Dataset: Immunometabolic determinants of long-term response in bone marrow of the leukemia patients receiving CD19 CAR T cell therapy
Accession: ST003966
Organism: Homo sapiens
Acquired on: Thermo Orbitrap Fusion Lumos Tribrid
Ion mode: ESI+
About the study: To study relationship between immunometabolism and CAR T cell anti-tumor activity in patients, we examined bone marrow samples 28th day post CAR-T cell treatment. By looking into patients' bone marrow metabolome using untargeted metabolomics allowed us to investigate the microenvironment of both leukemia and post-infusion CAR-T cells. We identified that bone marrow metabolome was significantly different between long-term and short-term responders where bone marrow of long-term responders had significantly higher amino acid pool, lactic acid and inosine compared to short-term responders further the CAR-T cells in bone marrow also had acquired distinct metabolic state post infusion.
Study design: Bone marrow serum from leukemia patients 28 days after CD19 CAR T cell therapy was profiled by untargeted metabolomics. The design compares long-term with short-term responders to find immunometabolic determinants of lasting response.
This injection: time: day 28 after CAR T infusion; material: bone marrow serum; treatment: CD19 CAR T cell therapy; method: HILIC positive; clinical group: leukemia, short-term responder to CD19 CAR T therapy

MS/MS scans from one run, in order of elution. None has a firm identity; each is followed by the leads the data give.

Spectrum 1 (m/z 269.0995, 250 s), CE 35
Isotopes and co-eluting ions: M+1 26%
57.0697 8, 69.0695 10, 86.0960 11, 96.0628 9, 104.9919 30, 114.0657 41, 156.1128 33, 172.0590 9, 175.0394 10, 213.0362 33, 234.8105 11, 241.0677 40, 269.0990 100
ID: Neutral losses: C2H4 to 241.0677, C4H8 to 213.0362. Low-mass fragments fit 156.1128 C7H14N3O+, 114.0657 C4H8N3O+, 86.0960 C5H12N+, 69.0695 C5H9+, 57.0697 C4H9+.

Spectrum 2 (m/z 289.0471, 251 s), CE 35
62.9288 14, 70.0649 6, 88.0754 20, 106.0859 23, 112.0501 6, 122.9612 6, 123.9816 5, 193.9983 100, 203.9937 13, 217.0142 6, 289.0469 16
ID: Low-mass fragments fit 88.0754 C4H10NO+, 70.0649 C4H8N+.

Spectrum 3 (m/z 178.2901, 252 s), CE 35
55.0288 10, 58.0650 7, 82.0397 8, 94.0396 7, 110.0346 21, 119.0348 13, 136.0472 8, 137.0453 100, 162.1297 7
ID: No confident match or formula.

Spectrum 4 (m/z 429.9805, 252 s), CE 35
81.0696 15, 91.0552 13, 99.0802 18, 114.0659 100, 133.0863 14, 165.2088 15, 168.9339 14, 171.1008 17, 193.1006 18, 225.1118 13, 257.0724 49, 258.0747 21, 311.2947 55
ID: Low-mass fragments fit 171.1008 C9H15O3+, 114.0659 C4H8N3O+, 99.0802 C6H11O+, 81.0696 C6H9+.

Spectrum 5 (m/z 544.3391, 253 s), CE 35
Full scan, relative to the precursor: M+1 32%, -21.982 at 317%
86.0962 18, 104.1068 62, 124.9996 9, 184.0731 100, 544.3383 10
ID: Peaks explained: 184.0731 C5H15NO4P+, 124.9996 C2H6O4P+, 104.1068 C5H14NO+, 86.0962 C5H12N+. A weak lead: LPC 20:4, C28H50NO7P, [M+H]+.

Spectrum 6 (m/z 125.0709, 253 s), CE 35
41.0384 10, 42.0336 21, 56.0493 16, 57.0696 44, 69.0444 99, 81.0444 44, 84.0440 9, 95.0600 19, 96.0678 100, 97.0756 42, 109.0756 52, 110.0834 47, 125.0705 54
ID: Neutral losses: CO to 97.0756. Likely formula C6H8N2O ([M+H]+, ion C6H9N2O+). The spectrum may be mixed.
Candidates, with the chance of each: 9% Cn1cnc(CC=O)c1 as [M+H]+; 7% 1-(1H-imidazol-3-ium-3-yl)propan-2-one, CC(=O)C[n+]1cc[nH]c1 as [M+H]+; 84% something else

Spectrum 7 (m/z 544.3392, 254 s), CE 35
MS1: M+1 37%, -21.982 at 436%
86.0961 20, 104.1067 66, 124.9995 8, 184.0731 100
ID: Assigned ions: 184.0731 C5H15NO4P+, 104.1067 C5H14NO+, 86.0961 C5H12N+. A weak lead: LPC 20:4, C28H50NO7P, [M+H]+.

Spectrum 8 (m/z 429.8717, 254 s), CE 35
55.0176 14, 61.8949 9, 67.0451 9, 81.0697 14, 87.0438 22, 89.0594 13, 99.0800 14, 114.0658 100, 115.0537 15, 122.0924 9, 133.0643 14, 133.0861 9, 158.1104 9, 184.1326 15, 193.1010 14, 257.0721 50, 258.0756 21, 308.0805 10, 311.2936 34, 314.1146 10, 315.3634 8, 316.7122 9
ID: Low-mass fragments fit 115.0537 C9H7+, 114.0658 C4H8N3O+, 99.0800 C6H11O+, 89.0594 C4H9O2+, 87.0438 C4H7O2+, 81.0697 C6H9+, 55.0176 C3H3O+. The spectrum may be mixed.

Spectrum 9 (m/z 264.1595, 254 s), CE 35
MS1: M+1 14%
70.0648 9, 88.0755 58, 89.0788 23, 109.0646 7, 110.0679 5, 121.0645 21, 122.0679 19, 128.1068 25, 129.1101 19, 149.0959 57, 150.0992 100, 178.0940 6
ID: Likely formula C15H21NO3 ([M+H]+, ion C15H22NO3+). Much of the strong signal is not assigned to this ion.

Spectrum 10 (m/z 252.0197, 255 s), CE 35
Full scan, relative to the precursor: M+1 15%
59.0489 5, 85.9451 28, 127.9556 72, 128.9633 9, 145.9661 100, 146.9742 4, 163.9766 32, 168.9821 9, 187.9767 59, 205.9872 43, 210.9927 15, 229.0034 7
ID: Reads as inorganic or metal-containing ion.

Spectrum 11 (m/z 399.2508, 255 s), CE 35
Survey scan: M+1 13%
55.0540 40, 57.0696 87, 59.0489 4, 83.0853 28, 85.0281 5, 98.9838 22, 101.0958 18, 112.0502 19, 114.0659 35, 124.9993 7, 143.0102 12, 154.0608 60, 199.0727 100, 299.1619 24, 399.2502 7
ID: Tentatively Tri(butoxyethyl)phosphate, CCCCOCCOP(=O)(OCCOCCCC)OCCOCCCC (C18H39O7P, [M+H]+). Class: Organic phosphoric acids and derivatives.
Candidates for C18H39O7P [M+H]+, with the chance of each: 53% Tri(butoxyethyl)phosphate, CCCCOCCOP(=O)(OCCOCCCC)OCCOCCCC; 47% something else

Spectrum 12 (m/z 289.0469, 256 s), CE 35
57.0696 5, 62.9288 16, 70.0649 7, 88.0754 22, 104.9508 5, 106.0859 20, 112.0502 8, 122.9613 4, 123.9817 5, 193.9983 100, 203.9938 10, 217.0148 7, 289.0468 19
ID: Low-mass fragments fit 88.0754 C4H10NO+, 70.0649 C4H8N+.

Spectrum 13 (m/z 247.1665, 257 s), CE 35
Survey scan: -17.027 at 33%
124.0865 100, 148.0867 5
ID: Ion formula probably C12H19N6+.

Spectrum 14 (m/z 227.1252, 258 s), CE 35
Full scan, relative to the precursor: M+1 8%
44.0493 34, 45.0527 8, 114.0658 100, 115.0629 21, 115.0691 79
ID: Ion formula probably C8H15N6O2+.

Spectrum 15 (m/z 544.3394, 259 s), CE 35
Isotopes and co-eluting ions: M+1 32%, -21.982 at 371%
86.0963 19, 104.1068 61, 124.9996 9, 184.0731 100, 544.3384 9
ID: Peaks explained: 184.0731 C5H15NO4P+, 124.9996 C2H6O4P+, 104.1068 C5H14NO+, 86.0963 C5H12N+. A weak lead: LPC 20:4, C28H50NO7P, [M+H]+.

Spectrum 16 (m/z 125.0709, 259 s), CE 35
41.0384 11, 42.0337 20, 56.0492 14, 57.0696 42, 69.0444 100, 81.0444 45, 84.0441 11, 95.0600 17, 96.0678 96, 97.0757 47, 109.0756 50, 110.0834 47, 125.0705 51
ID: Neutral losses: CO to 97.0757. Likely formula C6H8N2O ([M+H]+, ion C6H9N2O+). The spectrum may be mixed.
Candidates, with the chance of each: 9% Cn1cnc(CC=O)c1 as [M+H]+; 7% 1-(1H-imidazol-3-ium-3-yl)propan-2-one, CC(=O)C[n+]1cc[nH]c1 as [M+H]+; 84% something else
